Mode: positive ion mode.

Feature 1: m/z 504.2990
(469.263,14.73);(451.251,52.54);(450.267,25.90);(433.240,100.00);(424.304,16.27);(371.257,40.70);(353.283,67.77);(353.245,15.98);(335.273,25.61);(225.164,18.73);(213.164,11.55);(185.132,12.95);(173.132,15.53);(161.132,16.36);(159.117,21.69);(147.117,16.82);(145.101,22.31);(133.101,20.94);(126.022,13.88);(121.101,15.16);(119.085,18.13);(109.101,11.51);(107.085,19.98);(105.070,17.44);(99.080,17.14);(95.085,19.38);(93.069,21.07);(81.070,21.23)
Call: Precursor loses H2O + NH3 to 469.263, 3 H2O to 450.267. By mass alone: 173.132 C13H17+, 161.132 C12H17+, 159.117 C12H15+, 147.117 C11H15+, 145.101 C11H13+, 133.101 C10H13+, 121.101 C9H13+, 119.085 C9H11+, 109.101 C8H13+, 107.085 C8H11+, 105.070 C8H9+, 99.080 C6H11O+, 95.085 C7H11+, 93.069 C7H9+, 81.070 C6H9+. Formula candidates: C25H48NO5P2+, score 0.13. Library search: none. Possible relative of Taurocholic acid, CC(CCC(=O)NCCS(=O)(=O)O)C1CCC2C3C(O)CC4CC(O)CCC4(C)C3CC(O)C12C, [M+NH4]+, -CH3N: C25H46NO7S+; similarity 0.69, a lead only. Observed at 5.9 min.

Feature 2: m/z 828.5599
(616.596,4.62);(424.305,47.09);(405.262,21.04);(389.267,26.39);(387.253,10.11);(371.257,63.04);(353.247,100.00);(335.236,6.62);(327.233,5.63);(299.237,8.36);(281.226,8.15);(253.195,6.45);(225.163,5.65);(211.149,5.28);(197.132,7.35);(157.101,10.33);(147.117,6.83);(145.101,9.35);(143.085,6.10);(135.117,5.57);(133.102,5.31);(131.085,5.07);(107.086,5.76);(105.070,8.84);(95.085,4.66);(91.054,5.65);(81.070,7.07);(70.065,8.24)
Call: By mass alone: 157.101 C12H13+, 147.117 C11H15+, 145.101 C11H13+, 143.085 C11H11+, 135.117 C10H15+, 133.102 C10H13+, 131.085 C10H11+, 107.086 C8H11+, 105.070 C8H9+, 91.054 C7H7+, 81.070 C6H9+, 70.065 C4H8N+. No confident formula. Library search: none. Observed at 6.1 min.

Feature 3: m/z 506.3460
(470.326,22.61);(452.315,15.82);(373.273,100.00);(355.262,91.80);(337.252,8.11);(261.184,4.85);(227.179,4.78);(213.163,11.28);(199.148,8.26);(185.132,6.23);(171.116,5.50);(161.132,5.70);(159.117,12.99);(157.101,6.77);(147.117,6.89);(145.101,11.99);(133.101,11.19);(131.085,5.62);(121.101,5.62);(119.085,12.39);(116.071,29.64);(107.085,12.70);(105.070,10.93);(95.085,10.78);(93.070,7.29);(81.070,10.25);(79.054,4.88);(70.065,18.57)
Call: Likely CC(CCC(=O)O)C1CCC2C3C(O)CC4CC(N5CCCC5C(=O)O)CCC4(C)C3CC(O)C12C or a close isomer (C29H47NO6, [M+H]+). Class: Steroids and steroid derivatives. Confidence 0.76. Observed at 6.1 min.
Peak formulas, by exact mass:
m/z 70.065 C4H8N+
m/z 79.054 C6H7+
m/z 81.070 C6H9+
m/z 93.070 C7H9+
m/z 95.085 C7H11+
m/z 105.070 C8H9+
m/z 107.085 C8H11+
m/z 116.071 C5H10NO2+
m/z 119.085 C9H11+
m/z 121.101 C9H13+
m/z 131.085 C10H11+
m/z 133.101 C10H13+
m/z 145.101 C11H13+
m/z 147.117 C11H15+
m/z 157.101 C12H13+
m/z 159.117 C12H15+
m/z 161.132 C12H17+
m/z 171.116 C13H15+
m/z 185.132 C14H17+
m/z 199.148 C15H19+
m/z 213.163 C16H21+
m/z 227.179 C17H23+
m/z 261.184 C17H25O2+
m/z 355.262 C24H35O2+
m/z 373.273 C24H37O3+
m/z 452.315 C29H42NO3+ (3 H2O lost)
m/z 470.326 C29H44NO4+ (2 H2O lost)
Ranked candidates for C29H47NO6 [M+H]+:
CC(CCC(=O)O)C1CCC2C3C(O)CC4CC(N5CCCC5C(=O)O)CCC4(C)C3CC(O)C12C (0.46)
something else (0.54)

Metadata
Organism: Mus musculus
Mass spectrometer: Q Exactive
Material: gallbladder
Extract: 70% methanol
Genotype: Baat knockout
Dataset: BAAT knockout mouse metabolome
Repository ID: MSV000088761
